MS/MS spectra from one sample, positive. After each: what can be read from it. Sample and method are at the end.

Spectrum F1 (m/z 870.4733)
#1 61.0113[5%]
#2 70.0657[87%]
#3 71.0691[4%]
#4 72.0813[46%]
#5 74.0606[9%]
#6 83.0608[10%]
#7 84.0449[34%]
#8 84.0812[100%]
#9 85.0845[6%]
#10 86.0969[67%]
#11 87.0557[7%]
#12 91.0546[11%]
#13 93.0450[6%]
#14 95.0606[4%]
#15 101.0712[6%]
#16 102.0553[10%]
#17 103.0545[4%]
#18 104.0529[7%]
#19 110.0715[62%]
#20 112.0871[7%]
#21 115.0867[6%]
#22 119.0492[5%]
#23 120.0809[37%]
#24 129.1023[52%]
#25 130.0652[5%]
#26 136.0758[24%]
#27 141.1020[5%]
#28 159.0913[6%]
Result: By mass alone: 159.0913 C10H11N2+, 130.0652 C9H8N+, 120.0809 C8H10N+, 115.0867 C5H11N2O+, 112.0871 C5H10N3+, 110.0715 C5H8N3+, 102.0553 C4H8NO2+, 101.0712 C4H9N2O+, 93.0450 C5H5N2+, 91.0546 C7H7+, 87.0557 C3H7N2O+, 86.0969 C5H12N+, 84.0812 C5H10N+, 84.0449 C4H6NO+, 83.0608 C4H7N2+, 74.0606 C3H8NO+, 72.0813 C4H10N+, 70.0657 C4H8N+. Often a marker: 120.0809 (phenylalanine immonium), 110.0715 (histidine immonium), 86.0969 (leucine or isoleucine immonium); isomers are possible. Eluted at 362 s.

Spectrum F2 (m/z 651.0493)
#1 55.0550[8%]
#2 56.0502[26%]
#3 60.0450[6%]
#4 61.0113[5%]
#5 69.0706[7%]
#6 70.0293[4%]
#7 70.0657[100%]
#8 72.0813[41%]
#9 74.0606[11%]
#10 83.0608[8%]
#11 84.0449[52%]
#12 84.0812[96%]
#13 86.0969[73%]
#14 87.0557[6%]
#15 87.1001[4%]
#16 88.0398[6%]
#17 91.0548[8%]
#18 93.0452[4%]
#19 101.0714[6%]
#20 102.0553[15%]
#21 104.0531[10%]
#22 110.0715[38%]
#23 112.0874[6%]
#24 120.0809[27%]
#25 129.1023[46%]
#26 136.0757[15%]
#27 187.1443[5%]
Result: By mass alone: 120.0809 C8H10N+, 110.0715 C5H8N3+, 102.0553 C4H8NO2+, 101.0714 C4H9N2O+, 91.0548 C7H7+, 88.0398 C3H6NO2+, 87.0557 C3H7N2O+, 86.0969 C5H12N+, 84.0812 C5H10N+, 84.0449 C4H6NO+, 83.0608 C4H7N2+, 74.0606 C3H8NO+, 72.0813 C4H10N+, 70.0657 C4H8N+, 69.0706 C5H9+, 60.0450 C2H6NO+, 56.0502 C3H6N+, 55.0550 C4H7+. Often a marker: 120.0809 (phenylalanine immonium), 110.0715 (histidine immonium), 86.0969 (leucine or isoleucine immonium); isomers are possible. Eluted at 365 s.

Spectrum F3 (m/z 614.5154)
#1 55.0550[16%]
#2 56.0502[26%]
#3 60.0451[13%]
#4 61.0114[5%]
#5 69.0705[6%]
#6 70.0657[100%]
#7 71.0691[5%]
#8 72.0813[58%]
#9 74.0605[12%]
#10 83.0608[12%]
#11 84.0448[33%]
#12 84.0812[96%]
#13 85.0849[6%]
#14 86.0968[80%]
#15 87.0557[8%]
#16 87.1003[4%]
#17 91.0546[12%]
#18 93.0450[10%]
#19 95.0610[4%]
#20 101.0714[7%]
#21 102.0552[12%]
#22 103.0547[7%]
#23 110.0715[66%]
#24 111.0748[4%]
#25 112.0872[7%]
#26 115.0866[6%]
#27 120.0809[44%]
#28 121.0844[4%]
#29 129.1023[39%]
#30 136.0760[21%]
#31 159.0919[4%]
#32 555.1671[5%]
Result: By mass alone: 120.0809 C8H10N+, 115.0866 C5H11N2O+, 112.0872 C5H10N3+, 110.0715 C5H8N3+, 103.0547 C8H7+, 102.0552 C4H8NO2+, 101.0714 C4H9N2O+, 93.0450 C5H5N2+, 91.0546 C7H7+, 87.0557 C3H7N2O+, 86.0968 C5H12N+, 84.0812 C5H10N+, 84.0448 C4H6NO+, 83.0608 C4H7N2+, 74.0605 C3H8NO+, 72.0813 C4H10N+, 70.0657 C4H8N+, 69.0705 C5H9+, 60.0451 C2H6NO+, 56.0502 C3H6N+, 55.0550 C4H7+. Often a marker: 120.0809 (phenylalanine immonium), 110.0715 (histidine immonium), 86.0968 (leucine or isoleucine immonium); isomers are possible. Eluted at 363 s.

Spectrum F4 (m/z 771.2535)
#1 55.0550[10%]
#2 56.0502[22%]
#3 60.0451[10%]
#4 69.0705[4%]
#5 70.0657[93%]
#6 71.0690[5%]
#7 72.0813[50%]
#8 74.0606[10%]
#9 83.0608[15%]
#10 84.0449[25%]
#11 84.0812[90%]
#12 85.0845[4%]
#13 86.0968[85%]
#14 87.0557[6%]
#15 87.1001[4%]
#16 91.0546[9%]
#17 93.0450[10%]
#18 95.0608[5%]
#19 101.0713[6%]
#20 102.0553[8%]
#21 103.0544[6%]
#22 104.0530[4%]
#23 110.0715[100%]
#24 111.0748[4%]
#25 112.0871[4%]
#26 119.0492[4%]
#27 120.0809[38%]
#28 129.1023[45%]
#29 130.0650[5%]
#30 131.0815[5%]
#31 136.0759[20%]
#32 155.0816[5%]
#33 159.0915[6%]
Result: By mass alone: 159.0915 C10H11N2+, 131.0815 C5H11N2O2+, 120.0809 C8H10N+, 110.0715 C5H8N3+, 103.0544 C8H7+, 102.0553 C4H8NO2+, 101.0713 C4H9N2O+, 95.0608 C5H7N2+, 93.0450 C5H5N2+, 91.0546 C7H7+, 87.0557 C3H7N2O+, 86.0968 C5H12N+, 84.0812 C5H10N+, 84.0449 C4H6NO+, 83.0608 C4H7N2+, 74.0606 C3H8NO+, 72.0813 C4H10N+, 70.0657 C4H8N+, 60.0451 C2H6NO+, 56.0502 C3H6N+, 55.0550 C4H7+. Often a marker: 120.0809 (phenylalanine immonium), 110.0715 (histidine immonium), 86.0968 (leucine or isoleucine immonium); isomers are possible. Eluted at 362 s.

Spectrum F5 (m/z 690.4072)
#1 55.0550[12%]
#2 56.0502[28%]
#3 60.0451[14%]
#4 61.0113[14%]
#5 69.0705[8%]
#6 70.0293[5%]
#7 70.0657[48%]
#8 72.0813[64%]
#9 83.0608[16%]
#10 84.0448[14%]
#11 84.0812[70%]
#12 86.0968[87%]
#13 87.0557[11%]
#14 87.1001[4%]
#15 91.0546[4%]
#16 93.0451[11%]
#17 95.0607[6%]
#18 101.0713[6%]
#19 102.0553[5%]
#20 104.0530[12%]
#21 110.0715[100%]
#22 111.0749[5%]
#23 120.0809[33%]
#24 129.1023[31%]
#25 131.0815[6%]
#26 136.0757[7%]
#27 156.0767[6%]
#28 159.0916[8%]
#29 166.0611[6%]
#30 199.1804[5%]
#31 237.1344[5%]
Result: By mass alone: 159.0916 C10H11N2+, 156.0767 C6H10N3O2+, 131.0815 C5H11N2O2+, 120.0809 C8H10N+, 110.0715 C5H8N3+, 102.0553 C4H8NO2+, 101.0713 C4H9N2O+, 95.0607 C5H7N2+, 93.0451 C5H5N2+, 87.0557 C3H7N2O+, 86.0968 C5H12N+, 84.0812 C5H10N+, 84.0448 C4H6NO+, 83.0608 C4H7N2+, 72.0813 C4H10N+, 70.0657 C4H8N+, 70.0293 C3H4NO+, 69.0705 C5H9+, 60.0451 C2H6NO+, 56.0502 C3H6N+, 55.0550 C4H7+. Often a marker: 120.0809 (phenylalanine immonium), 110.0715 (histidine immonium), 86.0968 (leucine or isoleucine immonium); isomers are possible. Eluted at 361 s.

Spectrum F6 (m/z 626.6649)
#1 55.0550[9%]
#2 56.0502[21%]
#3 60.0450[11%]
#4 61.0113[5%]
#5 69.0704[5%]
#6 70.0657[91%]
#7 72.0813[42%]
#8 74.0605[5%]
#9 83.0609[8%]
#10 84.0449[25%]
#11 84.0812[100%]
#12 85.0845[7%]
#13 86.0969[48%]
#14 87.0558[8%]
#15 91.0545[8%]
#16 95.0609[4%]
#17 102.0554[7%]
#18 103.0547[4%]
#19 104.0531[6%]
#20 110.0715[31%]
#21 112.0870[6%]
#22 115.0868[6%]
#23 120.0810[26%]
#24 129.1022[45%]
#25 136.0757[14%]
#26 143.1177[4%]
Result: By mass alone: 120.0810 C8H10N+, 115.0868 C5H11N2O+, 112.0870 C5H10N3+, 110.0715 C5H8N3+, 102.0554 C4H8NO2+, 91.0545 C7H7+, 87.0558 C3H7N2O+, 86.0969 C5H12N+, 84.0812 C5H10N+, 84.0449 C4H6NO+, 83.0609 C4H7N2+, 74.0605 C3H8NO+, 72.0813 C4H10N+, 70.0657 C4H8N+, 69.0704 C5H9+, 60.0450 C2H6NO+, 56.0502 C3H6N+, 55.0550 C4H7+. Often a marker: 120.0810 (phenylalanine immonium), 110.0715 (histidine immonium), 86.0969 (leucine or isoleucine immonium); isomers are possible. Eluted at 363 s.

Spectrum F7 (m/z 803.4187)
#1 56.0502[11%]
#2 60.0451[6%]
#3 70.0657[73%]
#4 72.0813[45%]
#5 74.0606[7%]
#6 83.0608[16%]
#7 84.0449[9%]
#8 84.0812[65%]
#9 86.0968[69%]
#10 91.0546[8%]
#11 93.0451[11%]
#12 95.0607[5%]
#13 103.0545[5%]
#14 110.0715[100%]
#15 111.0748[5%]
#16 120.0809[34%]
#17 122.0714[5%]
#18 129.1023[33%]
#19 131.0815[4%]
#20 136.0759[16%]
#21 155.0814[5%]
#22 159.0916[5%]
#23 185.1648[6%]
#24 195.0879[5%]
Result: By mass alone: 159.0916 C10H11N2+, 120.0809 C8H10N+, 110.0715 C5H8N3+, 95.0607 C5H7N2+, 93.0451 C5H5N2+, 91.0546 C7H7+, 86.0968 C5H12N+, 84.0812 C5H10N+, 84.0449 C4H6NO+, 83.0608 C4H7N2+, 74.0606 C3H8NO+, 72.0813 C4H10N+, 70.0657 C4H8N+, 60.0451 C2H6NO+, 56.0502 C3H6N+. Often a marker: 120.0809 (phenylalanine immonium), 110.0715 (histidine immonium), 86.0968 (leucine or isoleucine immonium); isomers are possible. Eluted at 363 s.

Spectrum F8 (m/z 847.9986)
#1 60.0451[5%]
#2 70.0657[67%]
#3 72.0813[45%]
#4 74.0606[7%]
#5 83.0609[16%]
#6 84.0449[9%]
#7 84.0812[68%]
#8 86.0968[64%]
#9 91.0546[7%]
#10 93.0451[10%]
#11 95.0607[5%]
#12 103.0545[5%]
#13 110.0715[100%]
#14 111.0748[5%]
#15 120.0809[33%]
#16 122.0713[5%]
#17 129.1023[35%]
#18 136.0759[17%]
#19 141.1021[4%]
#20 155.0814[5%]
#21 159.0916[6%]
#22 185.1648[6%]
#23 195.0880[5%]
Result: By mass alone: 159.0916 C10H11N2+, 122.0713 C6H8N3+, 120.0809 C8H10N+, 110.0715 C5H8N3+, 93.0451 C5H5N2+, 91.0546 C7H7+, 86.0968 C5H12N+, 84.0812 C5H10N+, 84.0449 C4H6NO+, 83.0609 C4H7N2+, 74.0606 C3H8NO+, 72.0813 C4H10N+, 70.0657 C4H8N+, 60.0451 C2H6NO+. Often a marker: 120.0809 (phenylalanine immonium), 110.0715 (histidine immonium), 86.0968 (leucine or isoleucine immonium); isomers are possible. Eluted at 364 s.

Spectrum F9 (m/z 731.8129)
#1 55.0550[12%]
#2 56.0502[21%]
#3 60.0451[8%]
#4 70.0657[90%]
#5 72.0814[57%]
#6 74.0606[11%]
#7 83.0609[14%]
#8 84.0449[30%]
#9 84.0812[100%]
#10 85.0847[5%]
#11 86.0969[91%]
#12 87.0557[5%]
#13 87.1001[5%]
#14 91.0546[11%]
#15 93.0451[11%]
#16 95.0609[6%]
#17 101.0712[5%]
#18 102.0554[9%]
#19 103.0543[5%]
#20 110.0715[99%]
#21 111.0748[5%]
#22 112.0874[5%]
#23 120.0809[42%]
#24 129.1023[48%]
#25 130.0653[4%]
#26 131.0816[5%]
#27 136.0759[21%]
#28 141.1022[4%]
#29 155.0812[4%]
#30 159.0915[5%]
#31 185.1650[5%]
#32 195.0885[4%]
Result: By mass alone: 159.0915 C10H11N2+, 120.0809 C8H10N+, 110.0715 C5H8N3+, 102.0554 C4H8NO2+, 101.0712 C4H9N2O+, 95.0609 C5H7N2+, 93.0451 C5H5N2+, 91.0546 C7H7+, 87.0557 C3H7N2O+, 86.0969 C5H12N+, 84.0812 C5H10N+, 84.0449 C4H6NO+, 83.0609 C4H7N2+, 74.0606 C3H8NO+, 72.0814 C4H10N+, 70.0657 C4H8N+, 60.0451 C2H6NO+, 56.0502 C3H6N+, 55.0550 C4H7+. Often a marker: 120.0809 (phenylalanine immonium), 110.0715 (histidine immonium), 86.0969 (leucine or isoleucine immonium); isomers are possible. Eluted at 366 s.

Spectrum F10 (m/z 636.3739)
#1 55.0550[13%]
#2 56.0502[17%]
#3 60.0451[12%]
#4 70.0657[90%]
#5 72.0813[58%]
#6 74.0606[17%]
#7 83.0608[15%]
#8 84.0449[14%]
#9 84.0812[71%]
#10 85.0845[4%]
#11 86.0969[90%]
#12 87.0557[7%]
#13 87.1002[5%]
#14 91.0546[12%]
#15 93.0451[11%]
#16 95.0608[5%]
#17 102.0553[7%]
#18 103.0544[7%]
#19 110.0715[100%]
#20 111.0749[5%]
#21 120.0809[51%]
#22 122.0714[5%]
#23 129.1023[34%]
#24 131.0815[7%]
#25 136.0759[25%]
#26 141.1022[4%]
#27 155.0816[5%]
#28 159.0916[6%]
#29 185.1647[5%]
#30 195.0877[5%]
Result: By mass alone: 159.0916 C10H11N2+, 131.0815 C5H11N2O2+, 122.0714 C6H8N3+, 120.0809 C8H10N+, 110.0715 C5H8N3+, 103.0544 C8H7+, 102.0553 C4H8NO2+, 95.0608 C5H7N2+, 93.0451 C5H5N2+, 91.0546 C7H7+, 87.0557 C3H7N2O+, 86.0969 C5H12N+, 84.0812 C5H10N+, 84.0449 C4H6NO+, 83.0608 C4H7N2+, 74.0606 C3H8NO+, 72.0813 C4H10N+, 70.0657 C4H8N+, 60.0451 C2H6NO+, 56.0502 C3H6N+, 55.0550 C4H7+. Often a marker: 120.0809 (phenylalanine immonium), 110.0715 (histidine immonium), 86.0969 (leucine or isoleucine immonium); isomers are possible. Eluted at 362 s.

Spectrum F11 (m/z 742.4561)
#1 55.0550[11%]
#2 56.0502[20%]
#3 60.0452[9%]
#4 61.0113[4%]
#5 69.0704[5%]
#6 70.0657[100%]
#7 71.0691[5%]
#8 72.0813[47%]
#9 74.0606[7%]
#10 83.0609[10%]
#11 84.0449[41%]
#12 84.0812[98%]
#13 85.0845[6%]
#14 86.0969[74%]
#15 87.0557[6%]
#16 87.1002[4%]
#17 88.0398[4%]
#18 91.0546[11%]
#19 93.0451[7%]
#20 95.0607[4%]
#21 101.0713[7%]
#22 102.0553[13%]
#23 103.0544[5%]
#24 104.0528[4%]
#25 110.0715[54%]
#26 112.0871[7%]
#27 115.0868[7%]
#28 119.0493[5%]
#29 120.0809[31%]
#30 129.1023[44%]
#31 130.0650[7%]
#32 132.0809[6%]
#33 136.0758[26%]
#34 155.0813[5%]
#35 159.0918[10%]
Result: By mass alone: 159.0918 C10H11N2+, 132.0809 C9H10N+, 130.0650 C9H8N+, 120.0809 C8H10N+, 115.0868 C5H11N2O+, 112.0871 C5H10N3+, 110.0715 C5H8N3+, 102.0553 C4H8NO2+, 101.0713 C4H9N2O+, 93.0451 C5H5N2+, 91.0546 C7H7+, 87.0557 C3H7N2O+, 86.0969 C5H12N+, 84.0812 C5H10N+, 84.0449 C4H6NO+, 83.0609 C4H7N2+, 74.0606 C3H8NO+, 72.0813 C4H10N+, 70.0657 C4H8N+, 60.0452 C2H6NO+, 56.0502 C3H6N+, 55.0550 C4H7+. Often a marker: 120.0809 (phenylalanine immonium), 110.0715 (histidine immonium), 86.0969 (leucine or isoleucine immonium); isomers are possible. Eluted at 366 s.

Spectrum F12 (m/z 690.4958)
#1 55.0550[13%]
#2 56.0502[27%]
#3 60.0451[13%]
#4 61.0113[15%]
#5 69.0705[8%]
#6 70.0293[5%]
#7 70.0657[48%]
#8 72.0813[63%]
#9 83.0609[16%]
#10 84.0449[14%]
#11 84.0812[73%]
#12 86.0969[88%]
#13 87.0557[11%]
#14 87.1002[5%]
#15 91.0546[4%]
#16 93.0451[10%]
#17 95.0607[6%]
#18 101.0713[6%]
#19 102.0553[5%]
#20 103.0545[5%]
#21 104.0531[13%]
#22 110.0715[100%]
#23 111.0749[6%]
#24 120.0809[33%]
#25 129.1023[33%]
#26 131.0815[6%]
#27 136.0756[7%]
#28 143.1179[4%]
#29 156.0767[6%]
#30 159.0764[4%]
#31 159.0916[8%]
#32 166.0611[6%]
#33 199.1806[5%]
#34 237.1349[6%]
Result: By mass alone: 159.0916 C10H11N2+, 156.0767 C6H10N3O2+, 131.0815 C5H11N2O2+, 120.0809 C8H10N+, 110.0715 C5H8N3+, 102.0553 C4H8NO2+, 101.0713 C4H9N2O+, 95.0607 C5H7N2+, 93.0451 C5H5N2+, 87.0557 C3H7N2O+, 86.0969 C5H12N+, 84.0812 C5H10N+, 84.0449 C4H6NO+, 83.0609 C4H7N2+, 72.0813 C4H10N+, 70.0657 C4H8N+, 70.0293 C3H4NO+, 69.0705 C5H9+, 60.0451 C2H6NO+, 56.0502 C3H6N+, 55.0550 C4H7+. Often a marker: 120.0809 (phenylalanine immonium), 110.0715 (histidine immonium), 86.0969 (leucine or isoleucine immonium); isomers are possible. Eluted at 364 s.

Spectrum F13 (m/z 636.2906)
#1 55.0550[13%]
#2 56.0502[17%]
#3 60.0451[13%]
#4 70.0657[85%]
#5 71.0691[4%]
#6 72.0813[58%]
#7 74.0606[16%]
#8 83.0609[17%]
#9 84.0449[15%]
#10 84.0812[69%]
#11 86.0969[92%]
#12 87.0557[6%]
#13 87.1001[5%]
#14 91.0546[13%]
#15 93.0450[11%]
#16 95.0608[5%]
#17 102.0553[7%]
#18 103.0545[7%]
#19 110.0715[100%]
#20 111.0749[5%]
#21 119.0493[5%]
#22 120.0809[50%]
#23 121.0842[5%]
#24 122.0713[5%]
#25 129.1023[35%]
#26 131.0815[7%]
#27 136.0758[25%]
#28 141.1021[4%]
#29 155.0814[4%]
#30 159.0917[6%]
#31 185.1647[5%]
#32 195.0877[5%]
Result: By mass alone: 159.0917 C10H11N2+, 131.0815 C5H11N2O2+, 120.0809 C8H10N+, 110.0715 C5H8N3+, 103.0545 C8H7+, 102.0553 C4H8NO2+, 93.0450 C5H5N2+, 91.0546 C7H7+, 87.0557 C3H7N2O+, 86.0969 C5H12N+, 84.0812 C5H10N+, 84.0449 C4H6NO+, 83.0609 C4H7N2+, 74.0606 C3H8NO+, 72.0813 C4H10N+, 70.0657 C4H8N+, 60.0451 C2H6NO+, 56.0502 C3H6N+, 55.0550 C4H7+. Often a marker: 120.0809 (phenylalanine immonium), 110.0715 (histidine immonium), 86.0969 (leucine or isoleucine immonium); isomers are possible. Eluted at 362 s.

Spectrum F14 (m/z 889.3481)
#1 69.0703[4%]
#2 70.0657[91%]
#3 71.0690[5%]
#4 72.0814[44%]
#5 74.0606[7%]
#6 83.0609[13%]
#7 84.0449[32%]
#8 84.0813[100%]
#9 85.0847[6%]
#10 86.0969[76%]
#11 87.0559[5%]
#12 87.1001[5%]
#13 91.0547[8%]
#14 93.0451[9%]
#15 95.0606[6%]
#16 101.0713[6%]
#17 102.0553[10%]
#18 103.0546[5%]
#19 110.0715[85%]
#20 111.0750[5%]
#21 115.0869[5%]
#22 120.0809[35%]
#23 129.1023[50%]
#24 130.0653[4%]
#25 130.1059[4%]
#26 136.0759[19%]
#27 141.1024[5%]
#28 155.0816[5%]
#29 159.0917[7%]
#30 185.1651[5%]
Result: By mass alone: 159.0917 C10H11N2+, 120.0809 C8H10N+, 110.0715 C5H8N3+, 102.0553 C4H8NO2+, 101.0713 C4H9N2O+, 95.0606 C5H7N2+, 93.0451 C5H5N2+, 91.0547 C7H7+, 87.0559 C3H7N2O+, 86.0969 C5H12N+, 84.0813 C5H10N+, 84.0449 C4H6NO+, 83.0609 C4H7N2+, 74.0606 C3H8NO+, 72.0814 C4H10N+, 70.0657 C4H8N+. Often a marker: 120.0809 (phenylalanine immonium), 110.0715 (histidine immonium), 86.0969 (leucine or isoleucine immonium); isomers are possible. Eluted at 365 s.

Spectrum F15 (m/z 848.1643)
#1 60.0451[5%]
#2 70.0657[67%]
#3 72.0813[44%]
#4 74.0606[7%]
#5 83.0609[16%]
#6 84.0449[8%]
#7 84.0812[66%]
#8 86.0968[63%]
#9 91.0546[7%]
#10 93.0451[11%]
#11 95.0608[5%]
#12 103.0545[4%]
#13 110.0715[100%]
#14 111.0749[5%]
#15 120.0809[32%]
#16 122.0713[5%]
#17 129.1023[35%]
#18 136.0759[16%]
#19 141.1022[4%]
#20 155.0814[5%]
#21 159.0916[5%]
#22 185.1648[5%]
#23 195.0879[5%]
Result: By mass alone: 159.0916 C10H11N2+, 122.0713 C6H8N3+, 120.0809 C8H10N+, 110.0715 C5H8N3+, 93.0451 C5H5N2+, 91.0546 C7H7+, 86.0968 C5H12N+, 84.0812 C5H10N+, 84.0449 C4H6NO+, 83.0609 C4H7N2+, 74.0606 C3H8NO+, 72.0813 C4H10N+, 70.0657 C4H8N+, 60.0451 C2H6NO+. Often a marker: 120.0809 (phenylalanine immonium), 110.0715 (histidine immonium), 86.0968 (leucine or isoleucine immonium); isomers are possible. Eluted at 364 s.

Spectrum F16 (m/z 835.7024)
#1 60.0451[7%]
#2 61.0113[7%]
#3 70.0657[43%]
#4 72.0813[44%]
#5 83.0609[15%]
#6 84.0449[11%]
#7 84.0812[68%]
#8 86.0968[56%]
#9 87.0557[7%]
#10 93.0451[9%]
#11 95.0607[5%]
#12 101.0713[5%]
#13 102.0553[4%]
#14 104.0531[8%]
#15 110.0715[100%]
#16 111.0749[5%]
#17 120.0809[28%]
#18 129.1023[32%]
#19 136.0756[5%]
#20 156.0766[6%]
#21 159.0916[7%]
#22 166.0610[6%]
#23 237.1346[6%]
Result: By mass alone: 159.0916 C10H11N2+, 156.0766 C6H10N3O2+, 120.0809 C8H10N+, 110.0715 C5H8N3+, 95.0607 C5H7N2+, 93.0451 C5H5N2+, 87.0557 C3H7N2O+, 86.0968 C5H12N+, 84.0812 C5H10N+, 84.0449 C4H6NO+, 83.0609 C4H7N2+, 72.0813 C4H10N+, 70.0657 C4H8N+, 60.0451 C2H6NO+. Often a marker: 120.0809 (phenylalanine immonium), 110.0715 (histidine immonium), 86.0968 (leucine or isoleucine immonium); isomers are possible. Eluted at 364 s.

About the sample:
Species: Golden Syrian hamster
Acquired on: Q Exactive Plus
Study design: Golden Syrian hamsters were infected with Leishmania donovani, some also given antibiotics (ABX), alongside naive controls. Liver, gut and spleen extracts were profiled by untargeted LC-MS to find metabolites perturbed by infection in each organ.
This injection: material: spleen; health: uninfected; treatment: no antibiotics; method: C8 column, positive mode, Q Exactive Plus
Title: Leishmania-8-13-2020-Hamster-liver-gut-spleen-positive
